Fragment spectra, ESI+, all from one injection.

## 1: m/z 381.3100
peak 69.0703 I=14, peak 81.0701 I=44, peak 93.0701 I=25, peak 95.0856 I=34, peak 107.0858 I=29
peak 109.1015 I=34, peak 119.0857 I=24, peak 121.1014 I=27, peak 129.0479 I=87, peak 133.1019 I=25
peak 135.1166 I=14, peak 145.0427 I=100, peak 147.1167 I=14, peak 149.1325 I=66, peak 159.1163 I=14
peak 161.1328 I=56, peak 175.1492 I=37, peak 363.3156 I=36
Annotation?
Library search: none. Formula: undetermined. Small ions: 161.1328 C12H17+, 159.1163 C12H15+, 149.1325 C11H17+, 147.1167 C11H15+, 135.1166 C10H15+, 133.1019 C10H13+, 121.1014 C9H13+, 119.0857 C9H11+, 109.1015 C8H13+, 107.0858 C8H11+, 95.0856 C7H11+, 93.0701 C7H9+, 81.0701 C6H9+, 69.0703 C5H9+. Retention time: 5.1 min.

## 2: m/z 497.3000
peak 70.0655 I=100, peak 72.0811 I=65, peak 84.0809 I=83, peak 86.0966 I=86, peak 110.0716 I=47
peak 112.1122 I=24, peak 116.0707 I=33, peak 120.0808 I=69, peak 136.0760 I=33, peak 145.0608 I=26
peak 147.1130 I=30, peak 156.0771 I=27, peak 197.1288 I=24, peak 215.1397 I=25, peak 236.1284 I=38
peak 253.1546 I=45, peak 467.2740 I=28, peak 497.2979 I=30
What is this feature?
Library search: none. Tentative formulas, best first: C29H41N2O5+ 0.64. Under C29H41N2O5+: assigned ions: 253.1546 C13H21N2O3+, 236.1284 C13H18NO3+, 215.1397 C10H19N2O3+, 197.1288 C10H17N2O2+, 147.1130 C6H15N2O2+, 145.0608 C5H9N2O3+, 136.0760 C8H10NO+, 120.0808 C8H10N+, 116.0707 C5H10NO2+, 112.1122 C7H14N+, 86.0966 C5H12N+, 84.0809 C5H10N+, 72.0811 C4H10N+, 70.0655 C4H8N+. Retention time: 2.0 min.

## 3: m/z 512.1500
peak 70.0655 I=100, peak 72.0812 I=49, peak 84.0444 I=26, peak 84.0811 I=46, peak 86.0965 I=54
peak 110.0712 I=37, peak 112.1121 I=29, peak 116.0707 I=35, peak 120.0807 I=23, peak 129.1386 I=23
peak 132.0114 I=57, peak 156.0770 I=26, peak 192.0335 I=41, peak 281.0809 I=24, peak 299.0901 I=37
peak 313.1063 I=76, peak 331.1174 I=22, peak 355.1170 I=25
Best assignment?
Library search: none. Formula: undetermined. Small ions: 129.1386 C7H17N2+, 120.0807 C8H10N+, 116.0707 C5H10NO2+, 112.1121 C7H14N+, 86.0965 C5H12N+, 84.0811 C5H10N+, 84.0444 C4H6NO+, 72.0812 C4H10N+, 70.0655 C4H8N+. Possible markers: 120.0807 (phenylalanine immonium), 86.0965 (leucine or isoleucine immonium), 84.0811 (lysine or pipecolate immonium). Retention time: 1.9 min.

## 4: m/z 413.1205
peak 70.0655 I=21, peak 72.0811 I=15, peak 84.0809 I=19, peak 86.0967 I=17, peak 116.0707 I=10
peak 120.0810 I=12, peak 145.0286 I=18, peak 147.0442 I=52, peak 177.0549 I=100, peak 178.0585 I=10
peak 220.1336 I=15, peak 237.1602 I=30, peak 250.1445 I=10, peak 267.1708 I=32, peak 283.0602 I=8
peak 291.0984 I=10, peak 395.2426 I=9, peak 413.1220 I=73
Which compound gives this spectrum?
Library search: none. Formula: undetermined. Small ions: 120.0810 C8H10N+, 116.0707 C5H10NO2+, 86.0967 C5H12N+, 84.0809 C5H10N+, 72.0811 C4H10N+, 70.0655 C4H8N+. Possible markers: 86.0967 (leucine or isoleucine immonium), 84.0809 (lysine or pipecolate immonium), 70.0655 (proline immonium). Retention time: 3.0 min.

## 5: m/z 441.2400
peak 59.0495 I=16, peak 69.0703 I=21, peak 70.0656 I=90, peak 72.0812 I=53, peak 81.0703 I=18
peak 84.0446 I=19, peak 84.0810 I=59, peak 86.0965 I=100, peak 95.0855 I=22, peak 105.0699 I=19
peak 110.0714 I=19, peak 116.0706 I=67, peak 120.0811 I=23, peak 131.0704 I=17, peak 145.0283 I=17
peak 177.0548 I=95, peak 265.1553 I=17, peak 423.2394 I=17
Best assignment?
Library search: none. Formula: undetermined. Small ions: 120.0811 C8H10N+, 116.0706 C5H10NO2+, 105.0699 C8H9+, 95.0855 C7H11+, 86.0965 C5H12N+, 84.0810 C5H10N+, 84.0446 C4H6NO+, 81.0703 C6H9+, 72.0812 C4H10N+, 70.0656 C4H8N+, 69.0703 C5H9+, 59.0495 C3H7O+. Possible markers: 120.0811 (phenylalanine immonium), 86.0965 (leucine or isoleucine immonium), 84.0810 (lysine or pipecolate immonium). Retention time: 3.0 min.

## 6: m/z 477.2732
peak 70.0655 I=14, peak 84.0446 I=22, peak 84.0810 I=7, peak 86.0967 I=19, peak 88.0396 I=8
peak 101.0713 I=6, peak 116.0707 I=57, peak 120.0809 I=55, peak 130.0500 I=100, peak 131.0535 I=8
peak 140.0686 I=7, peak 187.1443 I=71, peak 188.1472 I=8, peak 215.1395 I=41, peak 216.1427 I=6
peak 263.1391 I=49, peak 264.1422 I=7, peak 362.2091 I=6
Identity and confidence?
Likely formula C24H36N4O6 ([M+H]+, ion C24H37N4O6+). Retention time: 2.7 min.
Possible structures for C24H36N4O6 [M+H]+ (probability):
CCC(C)C(NC(=O)C(N)C(C)O)C(=O)NC(Cc1ccccc1)C(=O)N1CCCC1C(=O)O (in silico) (0.13)
CC(C)CC(NC(=O)C(N)C(C)O)C(=O)NC(Cc1ccccc1)C(=O)N1CCCC1C(=O)O (in silico) (0.08)
not listed (0.79)
Annotated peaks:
70.0655 C4H8N+
84.0446 C4H6NO+
84.0810 C5H10N+
86.0967 C5H12N+
88.0396 C3H6NO2+
101.0713 C4H9N2O+
116.0707 C5H10NO2+
120.0809 C8H10N+
130.0500 C5H8NO3+
187.1443 C9H19N2O2+
215.1395 C10H19N2O3+
263.1391 C14H19N2O3+

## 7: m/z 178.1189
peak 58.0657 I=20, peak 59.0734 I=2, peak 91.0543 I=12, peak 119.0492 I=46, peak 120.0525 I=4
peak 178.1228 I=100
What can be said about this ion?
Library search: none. Formula: undetermined. Small ions: 58.0657 C3H8N+. Retention time: 3.6 min.

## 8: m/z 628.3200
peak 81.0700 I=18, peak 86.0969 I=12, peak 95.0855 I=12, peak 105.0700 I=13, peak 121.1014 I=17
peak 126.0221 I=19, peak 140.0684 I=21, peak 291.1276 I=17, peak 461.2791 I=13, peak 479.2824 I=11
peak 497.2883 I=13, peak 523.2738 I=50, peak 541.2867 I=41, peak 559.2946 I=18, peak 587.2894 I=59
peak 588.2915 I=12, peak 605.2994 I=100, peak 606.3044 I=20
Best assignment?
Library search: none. Formula: undetermined. Small ions: 121.1014 C9H13+, 105.0700 C8H9+, 95.0855 C7H11+, 86.0969 C5H12N+, 81.0700 C6H9+. Retention time: 4.4 min.

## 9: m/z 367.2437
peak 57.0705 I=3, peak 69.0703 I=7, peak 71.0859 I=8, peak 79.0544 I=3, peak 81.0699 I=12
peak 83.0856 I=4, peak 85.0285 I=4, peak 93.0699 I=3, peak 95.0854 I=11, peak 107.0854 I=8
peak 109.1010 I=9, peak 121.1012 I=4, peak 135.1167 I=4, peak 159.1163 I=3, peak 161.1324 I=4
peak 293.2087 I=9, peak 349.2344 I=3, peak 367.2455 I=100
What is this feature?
Tentative composition C19H36NaO5+. Retention time: 4.9 min.
Annotated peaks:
57.0705 C4H9+
69.0703 C5H9+
71.0859 C5H11+
79.0544 C6H7+
81.0699 C6H9+
83.0856 C6H11+
85.0285 C4H5O2+
93.0699 C7H9+
95.0854 C7H11+
107.0854 C8H11+
109.1010 C8H13+
121.1012 C9H13+
135.1167 C10H15+
159.1163 C12H15+
161.1324 C12H17+
293.2087 C16H30NaO3+ loss of C3H6O2
349.2344 C19H34NaO4+ loss of H2O
367.2455 C19H36NaO5+ precursor

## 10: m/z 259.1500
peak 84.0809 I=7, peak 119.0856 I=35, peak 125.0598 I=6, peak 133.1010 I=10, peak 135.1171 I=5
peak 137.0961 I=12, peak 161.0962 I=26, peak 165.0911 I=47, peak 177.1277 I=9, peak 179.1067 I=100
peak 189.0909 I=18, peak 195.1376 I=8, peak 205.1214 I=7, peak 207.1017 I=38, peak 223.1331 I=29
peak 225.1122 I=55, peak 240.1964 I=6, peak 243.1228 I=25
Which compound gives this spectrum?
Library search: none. Formula: undetermined. Small ions: 135.1171 C10H15+, 133.1010 C10H13+, 119.0856 C9H11+. Retention time: 2.2 min.

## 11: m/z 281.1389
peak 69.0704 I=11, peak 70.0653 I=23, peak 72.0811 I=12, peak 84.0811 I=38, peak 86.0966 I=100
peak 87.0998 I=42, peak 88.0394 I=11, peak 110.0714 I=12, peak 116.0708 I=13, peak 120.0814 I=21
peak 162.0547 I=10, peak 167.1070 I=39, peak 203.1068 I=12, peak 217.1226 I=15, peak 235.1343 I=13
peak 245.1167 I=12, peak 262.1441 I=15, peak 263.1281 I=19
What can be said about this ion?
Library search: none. Formula: undetermined. Neutral losses: H2O to 263.1281, CH2O2 to 235.1343, CH2O2 + H2O to 217.1226. Small ions: 120.0814 C8H10N+, 116.0708 C5H10NO2+, 88.0394 C3H6NO2+, 86.0966 C5H12N+, 84.0811 C5H10N+, 72.0811 C4H10N+, 70.0653 C4H8N+, 69.0704 C5H9+. Possible markers: 120.0814 (phenylalanine immonium), 86.0966 (leucine or isoleucine immonium), 84.0811 (lysine or pipecolate immonium). Retention time: 2.1 min.

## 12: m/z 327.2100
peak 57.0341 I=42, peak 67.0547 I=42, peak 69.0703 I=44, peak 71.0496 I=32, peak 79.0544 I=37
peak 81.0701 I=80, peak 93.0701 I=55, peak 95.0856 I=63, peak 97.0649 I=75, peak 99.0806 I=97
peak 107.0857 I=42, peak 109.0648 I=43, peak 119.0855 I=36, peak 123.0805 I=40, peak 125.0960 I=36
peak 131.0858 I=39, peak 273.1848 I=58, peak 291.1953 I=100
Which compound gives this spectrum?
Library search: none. Formula: undetermined. Small ions: 131.0858 C10H11+, 119.0855 C9H11+, 107.0857 C8H11+, 95.0856 C7H11+, 93.0701 C7H9+, 81.0701 C6H9+, 79.0544 C6H7+, 71.0496 C4H7O+, 69.0703 C5H9+, 67.0547 C5H7+, 57.0341 C3H5O+. Retention time: 2.9 min.

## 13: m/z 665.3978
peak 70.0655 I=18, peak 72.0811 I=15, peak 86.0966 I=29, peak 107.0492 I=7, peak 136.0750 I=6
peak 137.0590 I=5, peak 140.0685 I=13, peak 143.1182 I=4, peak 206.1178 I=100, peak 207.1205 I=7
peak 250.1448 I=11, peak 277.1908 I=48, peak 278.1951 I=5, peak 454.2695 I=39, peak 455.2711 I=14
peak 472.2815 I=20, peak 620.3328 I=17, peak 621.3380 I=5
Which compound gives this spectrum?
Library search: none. Formula: undetermined. Small ions: 86.0966 C5H12N+, 72.0811 C4H10N+, 70.0655 C4H8N+. Possible markers: 86.0966 (leucine or isoleucine immonium), 70.0655 (proline immonium). Retention time: 3.3 min.

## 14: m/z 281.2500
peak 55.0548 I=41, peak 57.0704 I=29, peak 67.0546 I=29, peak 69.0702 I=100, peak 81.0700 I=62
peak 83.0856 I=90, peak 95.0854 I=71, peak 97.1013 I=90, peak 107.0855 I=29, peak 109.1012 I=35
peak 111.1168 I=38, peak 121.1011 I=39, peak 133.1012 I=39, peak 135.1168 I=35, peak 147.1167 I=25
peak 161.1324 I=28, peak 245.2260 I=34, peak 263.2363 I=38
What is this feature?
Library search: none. Formula: undetermined. Small ions: 81.0700 C6H9+, 69.0702 C5H9+, 67.0546 C5H7+, 57.0704 C4H9+, 55.0548 C4H7+. Retention time: 4.5 min.

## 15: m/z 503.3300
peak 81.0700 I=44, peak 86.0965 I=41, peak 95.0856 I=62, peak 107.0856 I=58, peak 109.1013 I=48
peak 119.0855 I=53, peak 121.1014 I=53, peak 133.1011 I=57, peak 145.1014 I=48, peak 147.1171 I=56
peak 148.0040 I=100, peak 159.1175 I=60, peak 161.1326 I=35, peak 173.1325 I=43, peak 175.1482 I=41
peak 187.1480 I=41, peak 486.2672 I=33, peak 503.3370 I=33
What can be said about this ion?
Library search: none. Tentative formulas, best first: C29H47N2O3S+ 0.15. Small ions: 173.1325 C13H17+, 161.1326 C12H17+, 159.1175 C12H15+, 147.1171 C11H15+, 145.1014 C11H13+, 133.1011 C10H13+, 121.1014 C9H13+, 119.0855 C9H11+, 109.1013 C8H13+, 107.0856 C8H11+, 95.0856 C7H11+, 86.0965 C5H12N+, 81.0700 C6H9+. Possible markers: 86.0965 (leucine or isoleucine immonium). Retention time: 3.4 min.

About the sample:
Sample origin: Mus musculus
Acquired on: Q Exactive
Preparation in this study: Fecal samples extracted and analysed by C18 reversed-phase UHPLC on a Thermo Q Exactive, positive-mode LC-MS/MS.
Sample metadata: method: C18 RP UHPLC, Q Exactive, positive mode; material: feces; strain: C57BL/6N; time: day 2 of sleep disruption; medium: regular chow diet; latitude and longitude as deposited: 42.06 N, 87.67 W; treatment: control (no sleep disruption)
Dataset: ONR MouseStudy
MassIVE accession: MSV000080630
